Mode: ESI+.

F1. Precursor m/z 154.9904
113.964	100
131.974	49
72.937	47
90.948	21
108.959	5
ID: Reads as inorganic or metal-containing ion. Estimated probability 0.80. Observed at 2.6 min.

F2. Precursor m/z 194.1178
194.118	100	C11H16NO2+ precursor
135.044	54	C8H7O2+ loss of C3H9N
58.066	17	C3H8N+ loss of C8H8O2
107.049	2	C7H7O+ loss of C4H9NO
ID: [M]+ of C11H16NO2; best candidate, uncertain: (4-carboxyphenyl)methyl-trimethylazanium, C[N+](C)(C)Cc1ccc(C(=O)O)cc1. Estimated probability 0.58. Observed at 2.8 min.
Chance of each structure for C11H16NO2 [M]+: (4-carboxyphenyl)methyl-trimethylazanium, C[N+](C)(C)Cc1ccc(C(=O)O)cc1 (58%); (3-carboxyphenyl)methyl-trimethylazanium, C[N+](C)(C)Cc1cccc(C(=O)O)c1 (6%); none of these (36%)

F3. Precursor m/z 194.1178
194.118	100	C11H16NO2+ precursor
135.044	55	C8H7O2+ loss of C3H9N
58.066	17	C3H8N+ loss of C8H8O2
ID: [M]+ of C11H16NO2; best candidate, uncertain: (4-carboxyphenyl)methyl-trimethylazanium, C[N+](C)(C)Cc1ccc(C(=O)O)cc1. Estimated probability 0.58. Observed at 3.3 min.
Chance of each structure for C11H16NO2 [M]+: (4-carboxyphenyl)methyl-trimethylazanium, C[N+](C)(C)Cc1ccc(C(=O)O)cc1 (58%); (3-carboxyphenyl)methyl-trimethylazanium, C[N+](C)(C)Cc1cccc(C(=O)O)c1 (6%); none of these (36%)

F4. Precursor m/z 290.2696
290.269	100	C16H36NO3+ precursor
242.247	33	C15H32NO+ loss of CH4O2
122.081	13	C4H12NO3+ loss of C12H24
271.321	6
83.887	6
92.915	6
114.970	6
85.023	5
ID: C16H36NO3+; most likely C16H35NO3 as [M+H]+. No structure assigned. Estimated probability 0.74. Observed at 4.4 min.
Chance of each structure for C16H32O3 [M+NH4]+: 16-hydroxypalmitic acid, O=C(O)CCCCCCCCCCCCCCCO (16%); none of these (84%)

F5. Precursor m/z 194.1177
194.118	100	C11H16NO2+ precursor
135.044	54	C8H7O2+ loss of C3H9N
58.066	17	C3H8N+ loss of C8H8O2
ID: [M]+ of C11H16NO2; best candidate, uncertain: (4-carboxyphenyl)methyl-trimethylazanium, C[N+](C)(C)Cc1ccc(C(=O)O)cc1. Estimated probability 0.58. Observed at 2.3 min.
Chance of each structure for C11H16NO2 [M]+: (4-carboxyphenyl)methyl-trimethylazanium, C[N+](C)(C)Cc1ccc(C(=O)O)cc1 (58%); (3-carboxyphenyl)methyl-trimethylazanium, C[N+](C)(C)Cc1cccc(C(=O)O)c1 (6%); none of these (36%)

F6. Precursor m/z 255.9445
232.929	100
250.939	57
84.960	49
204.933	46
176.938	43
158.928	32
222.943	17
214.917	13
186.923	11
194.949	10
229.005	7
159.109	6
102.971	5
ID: Reads as inorganic or metal-containing ion. Estimated probability 0.80. Observed at 3.4 min.

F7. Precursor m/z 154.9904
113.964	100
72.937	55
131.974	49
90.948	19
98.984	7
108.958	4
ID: Reads as inorganic or metal-containing ion. Estimated probability 0.80. Observed at 2.9 min.

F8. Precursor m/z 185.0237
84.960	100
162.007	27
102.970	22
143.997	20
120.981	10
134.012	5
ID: Probably not a sample metabolite as such: calcium adduct ion, CaC5H9N2O3+. Estimated probability 0.93. Observed at 3.1 min.

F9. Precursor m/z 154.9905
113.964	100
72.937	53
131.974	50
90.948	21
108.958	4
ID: Reads as inorganic or metal-containing ion. Estimated probability 0.80. Observed at 3.4 min.

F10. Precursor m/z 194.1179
194.118	100	C11H16NO2+ precursor
135.044	52	C8H7O2+ loss of C3H9N
58.066	16	C3H8N+ loss of C8H8O2
107.049	2	C7H7O+ loss of C4H9NO
ID: [M]+ of C11H16NO2; best candidate, uncertain: (4-carboxyphenyl)methyl-trimethylazanium, C[N+](C)(C)Cc1ccc(C(=O)O)cc1. Estimated probability 0.58. Observed at 3.8 min.
Chance of each structure for C11H16NO2 [M]+: (4-carboxyphenyl)methyl-trimethylazanium, C[N+](C)(C)Cc1ccc(C(=O)O)cc1 (58%); (3-carboxyphenyl)methyl-trimethylazanium, C[N+](C)(C)Cc1cccc(C(=O)O)c1 (6%); none of these (36%)

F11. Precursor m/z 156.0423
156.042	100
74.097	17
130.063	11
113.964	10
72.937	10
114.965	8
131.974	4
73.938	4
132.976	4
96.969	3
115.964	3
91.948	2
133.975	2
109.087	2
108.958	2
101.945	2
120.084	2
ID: Precursor loses C3H9N to 96.969. Observed at 2.7 min.

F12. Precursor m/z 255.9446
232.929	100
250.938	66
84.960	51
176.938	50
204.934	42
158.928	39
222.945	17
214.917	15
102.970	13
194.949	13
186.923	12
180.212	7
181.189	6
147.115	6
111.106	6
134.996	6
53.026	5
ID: Reads as inorganic or metal-containing ion. Estimated probability 0.80. Observed at 3.8 min.

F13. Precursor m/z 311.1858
209.117	100	C12H17O3+ loss of C5H10O2
237.112	74	C13H17O4+ loss of C4H10O
255.122	11	C13H19O5+ loss of C4H8
57.070	10	C4H9+
153.055	7	C8H9O3+ loss of C9H18O2
191.107	6	C12H15O2+ loss of C5H12O3
252.719	5
ID: C17H27O5+; most likely C17H26O5 as [M+H]+. No structure assigned. Estimated probability 0.83. Observed at 4.4 min.

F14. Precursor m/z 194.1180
194.118	100	C11H16NO2+ precursor
135.044	57	C8H7O2+ loss of C3H9N
58.066	18	C3H8N+ loss of C8H8O2
ID: [M]+ of C11H16NO2; best candidate, uncertain: (4-carboxyphenyl)methyl-trimethylazanium, C[N+](C)(C)Cc1ccc(C(=O)O)cc1. Estimated probability 0.58. Observed at 4.1 min.
Chance of each structure for C11H16NO2 [M]+: (4-carboxyphenyl)methyl-trimethylazanium, C[N+](C)(C)Cc1ccc(C(=O)O)cc1 (58%); (3-carboxyphenyl)methyl-trimethylazanium, C[N+](C)(C)Cc1cccc(C(=O)O)c1 (6%); none of these (36%)

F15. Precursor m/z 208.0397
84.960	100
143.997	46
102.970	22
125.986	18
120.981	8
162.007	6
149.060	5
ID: Probably not a sample metabolite as such: calcium adduct ion, CaC7H10N3O2+. Estimated probability 0.80. Observed at 4.4 min.

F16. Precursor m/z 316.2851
316.285	100	C18H38NO3+ precursor
87.044	94	C4H7O2+
256.264	63	C16H34NO+ loss of C2H4O2
88.076	11	C4H10NO+
102.091	9	C5H12NO+
224.182	7
155.898	6
70.065	5	C4H8N+
171.053	5
ID: C18H38NO3+; most likely C18H37NO3 as [M+H]+. No structure assigned. Estimated probability 0.81. Observed at 4.4 min.
Chance of each structure for C18H37NO3 [M+H]+: 2-[dodecyl(2-hydroxyethyl)amino]ethyl acetate, CCCCCCCCCCCCN(CCO)CCOC(C)=O (52%); none of these (48%)

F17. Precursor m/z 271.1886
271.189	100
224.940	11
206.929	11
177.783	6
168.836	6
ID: Reads as inorganic or metal-containing ion. A better scan would help confirm this. Estimated probability 0.78. Observed at 4.1 min.

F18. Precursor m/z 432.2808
89.060	100	C4H9O2+ from *CCOCCO
133.086	70	C6H13O3+ from *CCOCCOCCO
177.112	23	C8H17O4+ from *CCOCCOCCOCCO
415.253	14	C18H39O10+ loss of NH3
131.070	5	C6H11O3+
87.044	4	C4H7O2+
ID: [M+NH4]+ of C18H38O10, probably Nonaethylene glycol, OCCOCCOCCOCCOCCOCCOCCOCCOCCO. Likely class: Organooxygen compounds. Estimated probability 0.88. Observed at 2.4 min.
Chance of each structure for C18H38O10 [M+NH4]+: Nonaethylene glycol, OCCOCCOCCOCCOCCOCCOCCOCCOCCO (88%); none of these (12%)

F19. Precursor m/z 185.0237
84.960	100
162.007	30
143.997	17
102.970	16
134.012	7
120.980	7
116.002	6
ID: Probably not a sample metabolite as such: calcium adduct ion, CaC5H9N2O3+. Estimated probability 0.93. Observed at 3.6 min.

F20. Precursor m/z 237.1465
237.146	100	C12H22NaO3+ precursor
127.036	17	C4H8NaO3+ loss of C8H14
103.018	6
66.099	5
77.876	5
ID: Best ion formula, uncertain: C12H22NaO3+. Estimated probability 0.83. Observed at 4.0 min.

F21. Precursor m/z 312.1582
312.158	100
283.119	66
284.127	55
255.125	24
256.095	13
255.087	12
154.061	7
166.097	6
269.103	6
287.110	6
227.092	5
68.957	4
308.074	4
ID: Precursor loses C2H4 to 284.127, C4H8 to 256.095. Observed at 3.5 min.

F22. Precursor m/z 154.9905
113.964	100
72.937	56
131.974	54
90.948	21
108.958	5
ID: Reads as inorganic or metal-containing ion. Estimated probability 0.80. Observed at 4.0 min.

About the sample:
Acquired on: Q Exactive
Study design: Antibiotic and other drug tablets bought from no-prescription online pharmacies were analysed by untargeted LC-MS/MS to check the claimed active ingredient and detect analogs, adulterants and contaminants. Each pill was extracted and measured in three replicate injections, with methanol blanks and QC mixes.
Extract: methanol-water (1:1)
Method: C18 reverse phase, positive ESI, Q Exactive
Drug class: phosphodiesterase 5 inhibitor
Material: drug tablet or capsule
Data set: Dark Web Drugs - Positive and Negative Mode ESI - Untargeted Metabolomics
